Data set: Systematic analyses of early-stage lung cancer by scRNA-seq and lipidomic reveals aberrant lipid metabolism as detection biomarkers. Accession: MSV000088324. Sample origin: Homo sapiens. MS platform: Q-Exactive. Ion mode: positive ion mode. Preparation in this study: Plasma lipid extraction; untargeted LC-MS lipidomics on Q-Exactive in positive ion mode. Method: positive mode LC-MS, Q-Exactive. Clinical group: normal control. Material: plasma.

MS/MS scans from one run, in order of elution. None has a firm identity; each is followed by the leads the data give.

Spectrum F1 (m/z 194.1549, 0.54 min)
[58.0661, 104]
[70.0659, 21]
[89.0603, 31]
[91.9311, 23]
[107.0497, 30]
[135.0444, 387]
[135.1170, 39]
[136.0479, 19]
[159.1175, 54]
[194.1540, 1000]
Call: Mass differences fit H2O + NH3 to 159.1175. C12H20NO+; most likely C12H19NO as [M+H]+. No structure assigned.

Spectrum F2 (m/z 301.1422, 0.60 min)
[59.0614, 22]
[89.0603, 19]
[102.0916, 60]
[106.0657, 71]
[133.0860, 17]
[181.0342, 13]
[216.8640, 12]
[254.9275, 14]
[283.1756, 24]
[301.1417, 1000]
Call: Low-mass fragments fit 106.0657 C7H8N+, 89.0603 C4H9O2+, 59.0614 C2H7N2+. No formula scored well. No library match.

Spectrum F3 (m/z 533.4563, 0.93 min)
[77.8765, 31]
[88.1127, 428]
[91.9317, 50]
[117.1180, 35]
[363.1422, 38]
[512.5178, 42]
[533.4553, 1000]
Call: Ion formula C32H62NaO4+; adduct and structure open. Another ion of the same compound would help confirm this.

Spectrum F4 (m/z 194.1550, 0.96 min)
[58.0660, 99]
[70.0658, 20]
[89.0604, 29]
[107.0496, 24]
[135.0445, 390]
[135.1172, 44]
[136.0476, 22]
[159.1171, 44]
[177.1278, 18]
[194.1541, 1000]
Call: C12H20NO+; most likely C12H19NO as [M+H]+. No structure assigned.

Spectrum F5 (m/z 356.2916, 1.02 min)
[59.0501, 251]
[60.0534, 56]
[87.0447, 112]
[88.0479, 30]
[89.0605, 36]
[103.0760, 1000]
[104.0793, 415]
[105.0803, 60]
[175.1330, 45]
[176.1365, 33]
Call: C17H40NO6+; most likely C17H36O6 as [M+NH4]+. No structure assigned. What was isolated is the M+2 isotope of that ion.

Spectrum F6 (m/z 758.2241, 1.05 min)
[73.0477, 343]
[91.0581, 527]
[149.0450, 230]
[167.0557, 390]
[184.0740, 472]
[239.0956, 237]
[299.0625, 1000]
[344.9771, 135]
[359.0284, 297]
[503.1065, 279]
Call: Likely siloxane background ion.

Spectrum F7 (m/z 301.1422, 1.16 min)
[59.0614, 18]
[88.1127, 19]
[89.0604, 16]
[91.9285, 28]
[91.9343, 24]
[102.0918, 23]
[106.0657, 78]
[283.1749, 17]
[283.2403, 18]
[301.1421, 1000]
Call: Low-mass fragments fit 106.0657 C7H8N+, 89.0604 C4H9O2+, 88.1127 C5H14N+, 59.0614 C2H7N2+. No formula scored well. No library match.

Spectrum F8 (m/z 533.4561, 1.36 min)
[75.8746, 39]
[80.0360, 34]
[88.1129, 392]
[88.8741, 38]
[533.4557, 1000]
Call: Ion formula C32H62NaO4+; adduct and structure open. Another ion of the same compound would help confirm this.

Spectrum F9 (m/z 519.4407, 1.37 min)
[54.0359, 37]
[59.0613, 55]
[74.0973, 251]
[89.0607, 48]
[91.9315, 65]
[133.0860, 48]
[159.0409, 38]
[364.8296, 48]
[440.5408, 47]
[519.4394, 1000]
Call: Best ion formula, uncertain: C31H60NaO4+. Another ion of the same compound would help confirm this.

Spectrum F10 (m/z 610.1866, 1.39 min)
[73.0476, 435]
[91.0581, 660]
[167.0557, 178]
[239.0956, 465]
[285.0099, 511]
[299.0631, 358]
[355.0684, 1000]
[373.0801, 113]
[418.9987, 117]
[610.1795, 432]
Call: Likely siloxane background ion.

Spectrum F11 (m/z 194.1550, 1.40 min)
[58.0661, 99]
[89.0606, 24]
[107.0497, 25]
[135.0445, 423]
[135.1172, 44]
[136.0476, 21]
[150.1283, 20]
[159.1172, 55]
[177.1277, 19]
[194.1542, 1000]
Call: C12H20NO+; most likely C12H19NO as [M+H]+. No structure assigned.

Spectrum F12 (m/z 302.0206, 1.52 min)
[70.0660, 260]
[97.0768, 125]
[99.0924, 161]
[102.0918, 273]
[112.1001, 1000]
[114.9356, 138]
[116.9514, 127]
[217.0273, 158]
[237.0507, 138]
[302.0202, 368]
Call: Low-mass fragments fit 99.0924 C5H11N2+, 97.0768 C5H9N2+, 70.0660 C4H8N+. No formula scored well. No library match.

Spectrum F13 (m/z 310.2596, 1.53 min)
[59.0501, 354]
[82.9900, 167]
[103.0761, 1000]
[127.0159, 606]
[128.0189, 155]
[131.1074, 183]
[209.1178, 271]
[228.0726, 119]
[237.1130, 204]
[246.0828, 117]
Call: C15H36NO5+; most likely C15H32O5 as [M+NH4]+. No structure assigned. Class: Organooxygen compounds. This scan alone may not settle the call.
Ranked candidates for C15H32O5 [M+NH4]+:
  CCCCOCCOCCOCOCCOCCCC (in silico), p=0.17
  something else, p=0.83

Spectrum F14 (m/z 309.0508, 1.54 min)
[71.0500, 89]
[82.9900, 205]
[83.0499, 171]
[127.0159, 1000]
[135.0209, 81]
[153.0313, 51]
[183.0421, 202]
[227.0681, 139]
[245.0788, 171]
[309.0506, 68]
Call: Best ion formula, uncertain: C7H19O9P2+.
Ranked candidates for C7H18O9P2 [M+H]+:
  COP(=O)(OC)OCC(CO)(CO)COP(O)O (in silico), p=0.14
  something else, p=0.86

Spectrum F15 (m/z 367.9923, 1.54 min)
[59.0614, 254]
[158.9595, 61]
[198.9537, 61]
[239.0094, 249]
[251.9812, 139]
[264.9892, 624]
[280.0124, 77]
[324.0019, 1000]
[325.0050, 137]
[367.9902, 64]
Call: Likely metal adduct ion. This scan alone may not settle the call.
